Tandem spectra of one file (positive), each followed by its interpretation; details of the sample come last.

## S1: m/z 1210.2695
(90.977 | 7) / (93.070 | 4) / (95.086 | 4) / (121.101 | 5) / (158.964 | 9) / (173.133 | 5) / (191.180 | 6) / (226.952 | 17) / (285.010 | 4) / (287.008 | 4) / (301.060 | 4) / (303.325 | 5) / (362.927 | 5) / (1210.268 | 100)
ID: By mass alone: 173.133 C13H17+, 95.086 C7H11+, 93.070 C7H9+. Formula: undetermined. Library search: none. It comes off at 773 s.

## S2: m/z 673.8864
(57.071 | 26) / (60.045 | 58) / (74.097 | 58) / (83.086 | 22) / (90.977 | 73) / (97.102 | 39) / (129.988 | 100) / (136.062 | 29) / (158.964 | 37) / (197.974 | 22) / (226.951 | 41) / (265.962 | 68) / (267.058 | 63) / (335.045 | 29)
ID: Reads as inorganic or metal-containing ion. This scan alone may not settle the call. It comes off at 773 s.

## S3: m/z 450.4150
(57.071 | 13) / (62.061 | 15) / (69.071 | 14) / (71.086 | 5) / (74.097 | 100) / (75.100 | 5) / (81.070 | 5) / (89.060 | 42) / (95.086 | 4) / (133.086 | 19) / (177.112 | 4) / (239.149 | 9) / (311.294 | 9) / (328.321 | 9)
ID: Tentative composition C25H56NO5+. It comes off at 773 s.
Assigned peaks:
  m/z 57.071 C4H9+
  m/z 69.071 C5H9+
  m/z 71.086 C5H11+
  m/z 81.070 C6H9+

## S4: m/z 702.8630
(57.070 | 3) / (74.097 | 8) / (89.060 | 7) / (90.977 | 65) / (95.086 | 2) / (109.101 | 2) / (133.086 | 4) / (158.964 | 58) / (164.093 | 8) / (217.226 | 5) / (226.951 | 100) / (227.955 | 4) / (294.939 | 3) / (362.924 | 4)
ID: By mass alone: 164.093 C7H10N5+, 89.060 C4H9O2+, 74.097 C4H12N+. Formula: undetermined. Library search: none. It comes off at 774 s.

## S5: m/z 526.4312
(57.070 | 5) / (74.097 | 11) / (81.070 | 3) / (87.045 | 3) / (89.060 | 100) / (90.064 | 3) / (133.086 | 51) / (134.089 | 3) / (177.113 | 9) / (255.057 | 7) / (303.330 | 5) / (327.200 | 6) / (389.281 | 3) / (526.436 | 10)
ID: Tentative composition C27H60NO8+. Likely class: Organooxygen compounds. It comes off at 774 s.
Possible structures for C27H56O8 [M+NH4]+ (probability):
  CCCCCCCCCCCCCOCCOCCOCCOCCOCCOCCOCCO, p=0.24
  CC(C)CCCCCCCCCCOCCOCCOCCOCCOCCOCCOCCO, p=0.03
  CCCCCCCCCCCC(C)OCCOCCOCCOCCOCCOCCOCCO (in silico), p=0.03
  none of these, p=0.70
Assigned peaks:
  m/z 57.070 C4H9+
  m/z 526.436 precursor

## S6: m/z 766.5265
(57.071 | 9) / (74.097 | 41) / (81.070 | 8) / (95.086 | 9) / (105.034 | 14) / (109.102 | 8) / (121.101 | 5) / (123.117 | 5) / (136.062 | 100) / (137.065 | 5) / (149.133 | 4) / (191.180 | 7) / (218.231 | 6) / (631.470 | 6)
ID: By mass alone: 136.062 C5H6N5+, 123.117 C9H15+, 109.102 C8H13+, 95.086 C7H11+, 81.070 C6H9+, 74.097 C4H12N+, 57.071 C4H9+. Formula: undetermined. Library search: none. It comes off at 774 s.

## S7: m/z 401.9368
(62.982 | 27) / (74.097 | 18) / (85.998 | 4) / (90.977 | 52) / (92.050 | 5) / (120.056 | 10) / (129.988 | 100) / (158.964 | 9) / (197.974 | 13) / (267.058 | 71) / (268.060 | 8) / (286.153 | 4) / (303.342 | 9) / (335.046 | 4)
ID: Reads as inorganic or metal-containing ion. This scan alone may not settle the call. It comes off at 774 s.

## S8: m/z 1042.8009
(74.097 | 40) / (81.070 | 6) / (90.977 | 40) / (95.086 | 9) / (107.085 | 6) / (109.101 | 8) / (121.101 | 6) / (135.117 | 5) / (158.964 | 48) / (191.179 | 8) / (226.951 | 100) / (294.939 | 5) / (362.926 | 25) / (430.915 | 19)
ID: Probably not a sample metabolite as such: salt cluster ion, C15H11O26F6Na14+. It comes off at 774 s.

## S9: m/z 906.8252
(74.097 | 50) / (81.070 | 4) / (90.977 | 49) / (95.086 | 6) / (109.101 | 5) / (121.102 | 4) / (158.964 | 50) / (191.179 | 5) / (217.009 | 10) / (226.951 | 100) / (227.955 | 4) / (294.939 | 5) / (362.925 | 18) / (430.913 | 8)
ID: By mass alone: 95.086 C7H11+, 74.097 C4H12N+. Formula: undetermined. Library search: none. It comes off at 775 s.

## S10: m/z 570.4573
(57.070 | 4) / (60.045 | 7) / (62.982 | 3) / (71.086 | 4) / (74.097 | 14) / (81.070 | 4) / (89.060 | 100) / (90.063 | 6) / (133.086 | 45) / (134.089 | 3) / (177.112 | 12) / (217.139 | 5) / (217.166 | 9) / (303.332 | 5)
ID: Tentative composition C29H64NO9+. Likely class: Organooxygen compounds. It comes off at 775 s.
Possible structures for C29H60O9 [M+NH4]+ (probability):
  CCCCCCCCCCCCCOCCOCCOCCOCCOCCOCCOCCOCCO, p=0.19
  none of these, p=0.81
Assigned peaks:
  m/z 57.070 C4H9+
  m/z 71.086 C5H11+
  m/z 89.060 C4H9O2+
  m/z 177.112 C8H17O4+

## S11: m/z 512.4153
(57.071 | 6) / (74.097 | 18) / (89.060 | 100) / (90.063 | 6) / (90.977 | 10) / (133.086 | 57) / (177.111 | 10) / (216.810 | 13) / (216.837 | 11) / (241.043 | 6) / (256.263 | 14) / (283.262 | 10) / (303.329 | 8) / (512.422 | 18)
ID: [M+NH4]+ of C26H54O8; a weak lead is Dodecylheptaglycol, CCCCCCCCCCCCOCCOCCOCCOCCOCCOCCOCCO or something close to it. Likely class: Organooxygen compounds. It comes off at 775 s.
Possible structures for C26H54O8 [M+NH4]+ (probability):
  Dodecylheptaglycol, CCCCCCCCCCCCOCCOCCOCCOCCOCCOCCOCCO, p=0.57
  none of these, p=0.43
Assigned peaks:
  m/z 57.071 C4H9+
  m/z 89.060 C4H9O2+
  m/z 256.263 C16H34NO+
  m/z 512.422 precursor

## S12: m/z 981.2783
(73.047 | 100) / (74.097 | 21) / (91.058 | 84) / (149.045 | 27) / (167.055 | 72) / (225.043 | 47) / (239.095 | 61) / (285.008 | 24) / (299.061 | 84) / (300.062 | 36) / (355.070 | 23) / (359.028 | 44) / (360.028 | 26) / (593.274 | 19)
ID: Reads as siloxane background ion. It comes off at 776 s.

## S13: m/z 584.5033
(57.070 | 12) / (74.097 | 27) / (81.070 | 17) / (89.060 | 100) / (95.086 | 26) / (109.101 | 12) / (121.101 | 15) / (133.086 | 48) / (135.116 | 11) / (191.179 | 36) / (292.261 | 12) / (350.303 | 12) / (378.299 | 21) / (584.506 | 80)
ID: Tentatively the lipid Cer 36:3;O2 (C36H67NO3, [M+Na]+). Another ion of the same compound would help confirm this. It comes off at 776 s.
Assigned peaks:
  m/z 57.070 C4H9+
  m/z 74.097 C4H12N+
  m/z 81.070 C6H9+
  m/z 95.086 C7H11+
  m/z 109.101 C8H13+
  m/z 135.116 C10H15+
  m/z 191.179 C14H23+
  m/z 292.261 C17H35NNaO+
  m/z 350.303 C20H41NNaO2+
  m/z 378.299 C21H41NNaO3+
  m/z 584.506 precursor

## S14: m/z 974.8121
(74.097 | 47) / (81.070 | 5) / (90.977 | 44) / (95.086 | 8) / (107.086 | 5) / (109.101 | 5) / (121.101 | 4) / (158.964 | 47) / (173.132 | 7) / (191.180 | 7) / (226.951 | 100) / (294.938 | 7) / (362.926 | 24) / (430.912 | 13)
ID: Probably not a sample metabolite as such: salt cluster ion, C14H10O24F6Na13+. This scan alone may not settle the call. It comes off at 777 s.

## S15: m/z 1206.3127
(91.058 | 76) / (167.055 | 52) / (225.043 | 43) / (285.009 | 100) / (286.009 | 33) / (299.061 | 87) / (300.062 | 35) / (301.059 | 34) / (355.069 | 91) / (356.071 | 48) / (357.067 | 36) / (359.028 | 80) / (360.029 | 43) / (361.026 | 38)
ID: Reads as siloxane background ion. It comes off at 777 s.

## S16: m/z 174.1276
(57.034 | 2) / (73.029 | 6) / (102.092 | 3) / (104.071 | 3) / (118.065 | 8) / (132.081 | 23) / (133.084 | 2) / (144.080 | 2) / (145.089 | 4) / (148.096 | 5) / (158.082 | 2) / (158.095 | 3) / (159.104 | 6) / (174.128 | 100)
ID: [M+H]+ of C12H15N; a weak lead is 2,2,4-Trimethyl-1,2-dihydroquinoline, CC1=CC(C)(C)Nc2ccccc21 or something close to it. Likely class: Quinolines and derivatives. This scan alone may not settle the call. It comes off at 778 s.
Possible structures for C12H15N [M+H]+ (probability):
  2,2,4-Trimethyl-1,2-dihydroquinoline, CC1=CC(C)(C)Nc2ccccc21, p=0.39
  none of these, p=0.61
Assigned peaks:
  m/z 118.065 C8H8N+
  m/z 132.081 C9H10N+
  m/z 144.080 C10H10N+
  m/z 159.104 C11H13N+•
  m/z 174.128 precursor

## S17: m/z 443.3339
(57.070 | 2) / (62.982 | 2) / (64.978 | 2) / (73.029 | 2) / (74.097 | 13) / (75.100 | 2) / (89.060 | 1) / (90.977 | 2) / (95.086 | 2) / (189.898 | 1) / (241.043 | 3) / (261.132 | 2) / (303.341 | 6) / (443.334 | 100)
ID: The ion is C23H48NaO6+. Another ion of the same compound would help confirm this. It comes off at 778 s.

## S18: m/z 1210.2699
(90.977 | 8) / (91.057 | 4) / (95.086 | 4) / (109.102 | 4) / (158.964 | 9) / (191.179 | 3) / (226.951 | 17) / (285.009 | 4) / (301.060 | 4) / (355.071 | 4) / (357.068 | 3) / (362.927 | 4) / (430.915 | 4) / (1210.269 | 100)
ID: By mass alone: 109.102 C8H13+, 95.086 C7H11+. Formula: undetermined. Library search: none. It comes off at 778 s.

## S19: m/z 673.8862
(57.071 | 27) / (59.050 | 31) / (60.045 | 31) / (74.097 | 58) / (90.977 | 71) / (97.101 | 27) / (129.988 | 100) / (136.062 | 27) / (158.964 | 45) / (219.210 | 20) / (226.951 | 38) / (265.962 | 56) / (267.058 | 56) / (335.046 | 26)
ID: Reads as inorganic or metal-containing ion. This scan alone may not settle the call. It comes off at 778 s.

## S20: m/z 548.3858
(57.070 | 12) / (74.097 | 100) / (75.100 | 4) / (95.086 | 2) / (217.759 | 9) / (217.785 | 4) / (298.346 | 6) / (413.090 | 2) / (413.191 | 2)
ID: By mass alone: 74.097 C4H12N+, 57.070 C4H9+. Ranked ion formulas (unconfirmed): C32H55NO4P+, score 0.28. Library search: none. It comes off at 779 s.

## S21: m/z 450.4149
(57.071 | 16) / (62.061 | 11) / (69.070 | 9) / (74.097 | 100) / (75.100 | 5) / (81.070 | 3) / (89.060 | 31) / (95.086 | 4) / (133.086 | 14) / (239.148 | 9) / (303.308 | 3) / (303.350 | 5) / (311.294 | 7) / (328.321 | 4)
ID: Tentative composition C25H56NO5+. It comes off at 779 s.
Assigned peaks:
  m/z 57.071 C4H9+
  m/z 69.070 C5H9+
  m/z 95.086 C7H11+

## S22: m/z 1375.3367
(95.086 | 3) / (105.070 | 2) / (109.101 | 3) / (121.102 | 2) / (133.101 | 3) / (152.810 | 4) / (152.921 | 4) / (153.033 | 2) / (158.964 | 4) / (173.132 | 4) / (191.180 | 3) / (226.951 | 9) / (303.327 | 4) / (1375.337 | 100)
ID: By mass alone: 109.101 C8H13+, 105.070 C8H9+, 95.086 C7H11+. Formula: undetermined. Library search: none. It comes off at 779 s.

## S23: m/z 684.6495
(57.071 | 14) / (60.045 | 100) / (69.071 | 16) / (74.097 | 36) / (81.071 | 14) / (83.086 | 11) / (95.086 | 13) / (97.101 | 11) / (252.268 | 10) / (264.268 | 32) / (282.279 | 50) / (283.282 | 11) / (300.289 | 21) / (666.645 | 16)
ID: Ion C42H86NO5+, likely [M+H]+ of C42H85NO5; structure open. It comes off at 779 s.
Assigned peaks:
  m/z 57.071 C4H9+
  m/z 60.045 C2H6NO+
  m/z 69.071 C5H9+
  m/z 74.097 C4H12N+
  m/z 81.071 C6H9+
  m/z 83.086 C6H11+
  m/z 95.086 C7H11+
  m/z 97.101 C7H13+
  m/z 264.268 C18H34N+
  m/z 282.279 C18H36NO+

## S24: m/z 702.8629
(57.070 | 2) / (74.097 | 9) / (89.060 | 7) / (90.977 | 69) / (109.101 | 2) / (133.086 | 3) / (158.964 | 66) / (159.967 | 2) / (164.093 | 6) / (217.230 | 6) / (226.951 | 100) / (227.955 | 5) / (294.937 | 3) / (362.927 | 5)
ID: By mass alone: 89.060 C4H9O2+, 74.097 C4H12N+. Formula: undetermined. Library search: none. It comes off at 779 s.

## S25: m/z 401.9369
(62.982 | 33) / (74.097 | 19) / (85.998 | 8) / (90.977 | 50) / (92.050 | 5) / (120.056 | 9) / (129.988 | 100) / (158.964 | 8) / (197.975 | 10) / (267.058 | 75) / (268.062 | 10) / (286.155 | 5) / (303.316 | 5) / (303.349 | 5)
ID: Reads as inorganic or metal-containing ion. It comes off at 780 s.

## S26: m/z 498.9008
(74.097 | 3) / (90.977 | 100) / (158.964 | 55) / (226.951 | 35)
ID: Probably not a sample metabolite as such: salt cluster ion, C7H3O10F6Na6+. It comes off at 780 s.

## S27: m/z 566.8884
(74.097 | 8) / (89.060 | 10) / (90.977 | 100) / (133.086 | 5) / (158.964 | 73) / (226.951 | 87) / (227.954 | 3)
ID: Reads as inorganic or metal-containing ion. It comes off at 781 s.

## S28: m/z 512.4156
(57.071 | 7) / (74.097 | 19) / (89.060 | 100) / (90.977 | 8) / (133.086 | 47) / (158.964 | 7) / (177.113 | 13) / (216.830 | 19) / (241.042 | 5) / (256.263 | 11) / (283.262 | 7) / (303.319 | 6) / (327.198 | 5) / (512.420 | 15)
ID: [M+NH4]+ of C26H54O8; a weak lead is Dodecylheptaglycol, CCCCCCCCCCCCOCCOCCOCCOCCOCCOCCOCCO or something close to it. Likely class: Organooxygen compounds. It comes off at 781 s.
Possible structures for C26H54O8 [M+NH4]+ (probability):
  Dodecylheptaglycol, CCCCCCCCCCCCOCCOCCOCCOCCOCCOCCOCCO, p=0.57
  none of these, p=0.43
Assigned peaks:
  m/z 57.071 C4H9+
  m/z 89.060 C4H9O2+
  m/z 177.113 C8H17O4+
  m/z 256.263 C16H34NO+
  m/z 512.420 precursor

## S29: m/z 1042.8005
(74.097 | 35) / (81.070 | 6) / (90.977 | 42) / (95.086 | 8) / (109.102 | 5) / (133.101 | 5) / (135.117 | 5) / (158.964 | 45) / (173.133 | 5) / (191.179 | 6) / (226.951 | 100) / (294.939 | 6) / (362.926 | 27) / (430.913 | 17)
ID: Probably not a sample metabolite as such: salt cluster ion, C15H11O26F6Na14+. It comes off at 781 s.

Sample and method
Source given for the study: environmental samples
Acquired on: Q Exactive HF
Preparation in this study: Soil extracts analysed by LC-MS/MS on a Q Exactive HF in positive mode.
Method: positive mode LC-MS/MS, Q Exactive HF
Material: forest soil
Setting: forest
Data set: Tuebingen Forest Soil Meta-Metabolome
